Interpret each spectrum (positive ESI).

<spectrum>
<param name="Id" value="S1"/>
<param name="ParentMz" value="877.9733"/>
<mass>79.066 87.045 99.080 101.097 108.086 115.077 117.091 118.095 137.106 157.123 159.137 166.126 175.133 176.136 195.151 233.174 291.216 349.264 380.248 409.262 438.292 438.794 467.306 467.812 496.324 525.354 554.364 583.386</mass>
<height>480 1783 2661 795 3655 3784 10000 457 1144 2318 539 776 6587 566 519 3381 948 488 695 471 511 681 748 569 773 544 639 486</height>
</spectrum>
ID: By mass alone: 157.123 C9H17O2+, 101.097 C6H13O+, 87.045 C4H7O2+. Eluted at 10.3 min.

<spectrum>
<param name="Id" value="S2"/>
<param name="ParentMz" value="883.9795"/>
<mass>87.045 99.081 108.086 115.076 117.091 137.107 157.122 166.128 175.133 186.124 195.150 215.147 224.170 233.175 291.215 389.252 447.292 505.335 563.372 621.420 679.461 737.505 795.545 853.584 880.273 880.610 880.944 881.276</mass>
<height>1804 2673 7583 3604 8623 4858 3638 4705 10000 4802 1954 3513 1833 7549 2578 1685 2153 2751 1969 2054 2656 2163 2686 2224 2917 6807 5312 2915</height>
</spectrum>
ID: By mass alone: 137.107 C8H13N2+, 99.081 C6H11O+, 87.045 C4H7O2+. Eluted at 10.3 min.

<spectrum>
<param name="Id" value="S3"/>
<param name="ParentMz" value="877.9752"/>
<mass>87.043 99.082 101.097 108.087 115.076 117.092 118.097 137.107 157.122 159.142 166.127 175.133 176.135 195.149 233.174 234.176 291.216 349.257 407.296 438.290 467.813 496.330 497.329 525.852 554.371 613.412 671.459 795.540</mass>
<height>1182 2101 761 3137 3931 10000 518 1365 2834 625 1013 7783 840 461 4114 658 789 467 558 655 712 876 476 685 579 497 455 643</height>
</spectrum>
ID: By mass alone: 137.107 C8H13N2+, 117.092 C6H13O2+, 101.097 C6H13O+, 99.082 C6H11O+, 87.043 C4H7O2+. Eluted at 10.3 min.

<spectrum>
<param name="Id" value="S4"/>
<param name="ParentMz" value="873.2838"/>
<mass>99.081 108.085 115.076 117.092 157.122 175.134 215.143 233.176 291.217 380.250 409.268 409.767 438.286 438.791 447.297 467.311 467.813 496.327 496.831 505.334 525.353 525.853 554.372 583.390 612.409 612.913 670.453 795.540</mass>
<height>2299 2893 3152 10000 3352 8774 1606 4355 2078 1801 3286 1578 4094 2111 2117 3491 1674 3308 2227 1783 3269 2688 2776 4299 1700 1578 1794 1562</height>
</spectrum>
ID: By mass alone: 117.092 C6H13O2+, 115.076 C6H11O2+, 99.081 C6H11O+. Eluted at 10.4 min.

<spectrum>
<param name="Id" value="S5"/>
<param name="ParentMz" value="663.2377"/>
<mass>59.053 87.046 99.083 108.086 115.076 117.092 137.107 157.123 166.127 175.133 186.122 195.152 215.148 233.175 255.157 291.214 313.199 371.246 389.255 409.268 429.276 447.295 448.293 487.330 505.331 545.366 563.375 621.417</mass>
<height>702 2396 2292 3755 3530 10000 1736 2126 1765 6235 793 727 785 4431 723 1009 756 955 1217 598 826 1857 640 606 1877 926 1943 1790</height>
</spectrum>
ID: By mass alone: 117.092 C6H13O2+, 115.076 C6H11O2+. Eluted at 10.4 min.

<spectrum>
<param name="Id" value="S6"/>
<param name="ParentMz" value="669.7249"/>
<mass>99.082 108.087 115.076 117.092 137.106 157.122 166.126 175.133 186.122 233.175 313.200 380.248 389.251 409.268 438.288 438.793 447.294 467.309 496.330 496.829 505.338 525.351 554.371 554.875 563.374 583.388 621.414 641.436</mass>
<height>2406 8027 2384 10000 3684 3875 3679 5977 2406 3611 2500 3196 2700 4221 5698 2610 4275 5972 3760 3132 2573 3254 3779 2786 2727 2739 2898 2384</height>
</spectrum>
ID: By mass alone: 117.092 C6H13O2+, 115.076 C6H11O2+. Eluted at 10.4 min.

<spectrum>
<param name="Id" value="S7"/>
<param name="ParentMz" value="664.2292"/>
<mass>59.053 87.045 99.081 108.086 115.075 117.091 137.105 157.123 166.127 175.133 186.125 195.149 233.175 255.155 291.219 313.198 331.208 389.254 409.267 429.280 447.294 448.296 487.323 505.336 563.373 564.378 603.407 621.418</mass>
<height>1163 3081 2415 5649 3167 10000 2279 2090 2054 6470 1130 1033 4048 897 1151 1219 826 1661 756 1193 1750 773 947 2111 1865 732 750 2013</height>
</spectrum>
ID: By mass alone: 157.123 C9H17O2+, 99.081 C6H11O+, 87.045 C4H7O2+. Eluted at 10.5 min.

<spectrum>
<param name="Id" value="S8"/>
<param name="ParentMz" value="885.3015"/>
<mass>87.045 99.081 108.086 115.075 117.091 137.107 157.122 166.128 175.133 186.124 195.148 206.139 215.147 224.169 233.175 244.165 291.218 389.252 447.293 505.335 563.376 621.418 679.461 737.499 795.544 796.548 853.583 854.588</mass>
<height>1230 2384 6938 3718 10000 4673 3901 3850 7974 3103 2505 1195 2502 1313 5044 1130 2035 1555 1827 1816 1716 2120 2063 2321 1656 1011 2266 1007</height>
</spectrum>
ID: By mass alone: 99.081 C6H11O+, 87.045 C4H7O2+. Eluted at 10.5 min.

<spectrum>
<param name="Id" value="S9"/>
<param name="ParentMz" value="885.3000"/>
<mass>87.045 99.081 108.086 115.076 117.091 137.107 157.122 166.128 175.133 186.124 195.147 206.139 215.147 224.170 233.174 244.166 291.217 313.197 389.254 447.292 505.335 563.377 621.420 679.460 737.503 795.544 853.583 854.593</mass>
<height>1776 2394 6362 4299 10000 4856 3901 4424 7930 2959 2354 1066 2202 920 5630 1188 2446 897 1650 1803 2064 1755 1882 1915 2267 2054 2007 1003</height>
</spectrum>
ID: By mass alone: 115.076 C6H11O2+, 99.081 C6H11O+, 87.045 C4H7O2+. Eluted at 10.5 min.

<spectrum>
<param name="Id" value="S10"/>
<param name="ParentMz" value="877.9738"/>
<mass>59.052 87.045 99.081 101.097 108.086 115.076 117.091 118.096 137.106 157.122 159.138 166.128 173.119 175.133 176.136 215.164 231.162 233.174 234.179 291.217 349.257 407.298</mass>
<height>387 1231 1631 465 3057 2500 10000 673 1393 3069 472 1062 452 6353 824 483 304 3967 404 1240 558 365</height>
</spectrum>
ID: By mass alone: 115.076 C6H11O2+, 87.045 C4H7O2+. Eluted at 10.6 min.

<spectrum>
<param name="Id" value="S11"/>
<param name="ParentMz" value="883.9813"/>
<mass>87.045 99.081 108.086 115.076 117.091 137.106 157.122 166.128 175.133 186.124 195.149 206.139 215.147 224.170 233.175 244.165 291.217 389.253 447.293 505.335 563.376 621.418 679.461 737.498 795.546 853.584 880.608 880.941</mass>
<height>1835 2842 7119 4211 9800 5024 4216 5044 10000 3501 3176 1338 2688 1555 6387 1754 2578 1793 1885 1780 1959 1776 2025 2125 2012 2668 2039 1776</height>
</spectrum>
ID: By mass alone: 99.081 C6H11O+, 87.045 C4H7O2+. Eluted at 10.6 min.

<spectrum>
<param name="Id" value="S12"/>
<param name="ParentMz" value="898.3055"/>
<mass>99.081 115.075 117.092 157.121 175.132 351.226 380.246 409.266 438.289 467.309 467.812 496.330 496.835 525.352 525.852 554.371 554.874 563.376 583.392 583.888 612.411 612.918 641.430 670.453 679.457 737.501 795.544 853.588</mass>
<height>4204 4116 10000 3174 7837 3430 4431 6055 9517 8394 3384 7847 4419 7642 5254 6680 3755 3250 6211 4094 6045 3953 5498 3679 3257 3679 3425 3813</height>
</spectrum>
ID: By mass alone: 117.092 C6H13O2+, 99.081 C6H11O+. Eluted at 10.7 min.

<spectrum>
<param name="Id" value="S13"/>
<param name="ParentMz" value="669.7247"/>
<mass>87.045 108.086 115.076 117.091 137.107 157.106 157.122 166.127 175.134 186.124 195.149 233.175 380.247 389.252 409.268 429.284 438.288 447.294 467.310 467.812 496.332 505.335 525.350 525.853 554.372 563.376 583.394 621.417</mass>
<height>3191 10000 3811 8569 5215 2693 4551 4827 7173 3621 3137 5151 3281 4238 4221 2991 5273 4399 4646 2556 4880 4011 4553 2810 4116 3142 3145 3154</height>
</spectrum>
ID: By mass alone: 137.107 C8H13N2+, 87.045 C4H7O2+. Eluted at 10.8 min.

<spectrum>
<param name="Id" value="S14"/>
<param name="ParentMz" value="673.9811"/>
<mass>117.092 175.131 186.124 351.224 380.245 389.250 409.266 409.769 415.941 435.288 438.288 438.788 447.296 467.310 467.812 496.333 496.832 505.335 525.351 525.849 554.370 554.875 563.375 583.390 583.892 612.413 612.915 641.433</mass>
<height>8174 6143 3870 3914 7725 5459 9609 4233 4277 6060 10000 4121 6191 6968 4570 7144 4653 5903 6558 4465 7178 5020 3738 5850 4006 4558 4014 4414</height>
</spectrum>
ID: By mass alone: 117.092 C6H13O2+. Eluted at 10.8 min.

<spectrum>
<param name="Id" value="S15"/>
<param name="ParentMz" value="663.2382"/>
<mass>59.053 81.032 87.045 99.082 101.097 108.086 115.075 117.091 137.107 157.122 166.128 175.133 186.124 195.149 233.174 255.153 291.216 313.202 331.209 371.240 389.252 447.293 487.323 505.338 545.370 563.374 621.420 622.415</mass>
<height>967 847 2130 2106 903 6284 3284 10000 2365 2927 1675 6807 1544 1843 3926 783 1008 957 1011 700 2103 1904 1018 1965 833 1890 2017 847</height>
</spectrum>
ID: By mass alone: 101.097 C6H13O+, 99.082 C6H11O+, 87.045 C4H7O2+. Eluted at 10.8 min.

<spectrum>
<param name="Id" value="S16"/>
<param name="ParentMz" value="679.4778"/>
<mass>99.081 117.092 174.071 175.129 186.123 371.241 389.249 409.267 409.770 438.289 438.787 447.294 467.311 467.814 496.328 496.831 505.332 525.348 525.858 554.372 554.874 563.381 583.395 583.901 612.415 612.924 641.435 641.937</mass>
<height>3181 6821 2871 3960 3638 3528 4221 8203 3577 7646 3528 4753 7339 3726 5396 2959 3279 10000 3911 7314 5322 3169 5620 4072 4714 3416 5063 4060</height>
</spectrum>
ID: By mass alone: 117.092 C6H13O2+, 99.081 C6H11O+. Eluted at 10.9 min.

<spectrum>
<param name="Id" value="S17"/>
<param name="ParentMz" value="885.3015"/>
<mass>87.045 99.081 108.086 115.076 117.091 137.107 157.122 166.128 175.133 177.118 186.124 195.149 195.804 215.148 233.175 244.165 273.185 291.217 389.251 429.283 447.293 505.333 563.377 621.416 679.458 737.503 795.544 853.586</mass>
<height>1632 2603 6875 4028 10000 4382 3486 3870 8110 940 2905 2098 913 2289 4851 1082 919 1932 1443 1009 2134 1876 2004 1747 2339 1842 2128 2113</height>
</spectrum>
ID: By mass alone: 137.107 C8H13N2+, 99.081 C6H11O+, 87.045 C4H7O2+. Eluted at 10.9 min.

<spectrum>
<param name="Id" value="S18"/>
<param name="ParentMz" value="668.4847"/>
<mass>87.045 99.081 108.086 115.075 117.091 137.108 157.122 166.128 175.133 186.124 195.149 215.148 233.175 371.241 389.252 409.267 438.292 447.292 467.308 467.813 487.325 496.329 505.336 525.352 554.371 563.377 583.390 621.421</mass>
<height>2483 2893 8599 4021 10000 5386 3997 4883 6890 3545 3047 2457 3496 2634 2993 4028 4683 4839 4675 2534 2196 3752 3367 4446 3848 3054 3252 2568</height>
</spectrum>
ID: By mass alone: 137.108 C8H13N2+, 99.081 C6H11O+, 87.045 C4H7O2+. Eluted at 10.9 min.

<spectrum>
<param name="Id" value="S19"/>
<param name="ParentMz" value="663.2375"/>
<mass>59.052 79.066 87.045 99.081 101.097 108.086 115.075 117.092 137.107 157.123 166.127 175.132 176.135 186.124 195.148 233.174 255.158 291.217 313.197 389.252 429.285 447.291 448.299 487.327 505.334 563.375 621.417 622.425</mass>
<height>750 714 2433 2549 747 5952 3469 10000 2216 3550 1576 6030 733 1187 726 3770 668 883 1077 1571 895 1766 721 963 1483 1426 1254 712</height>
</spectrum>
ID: By mass alone: 157.123 C9H17O2+, 117.092 C6H13O2+, 101.097 C6H13O+, 99.081 C6H11O+. Eluted at 10.9 min.

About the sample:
Source given for the study: food fermentation metagenome
MS platform: maXis
Preparation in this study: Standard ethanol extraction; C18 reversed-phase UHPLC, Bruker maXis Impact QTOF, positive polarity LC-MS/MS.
Food category: beverage_nondairy_fermented_tea_unflavored
Material: kombucha, homemade
Extract: ethanol
Method: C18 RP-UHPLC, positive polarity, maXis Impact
Study: GFOP - Food - Plate18 fermentedLQ
MassIVE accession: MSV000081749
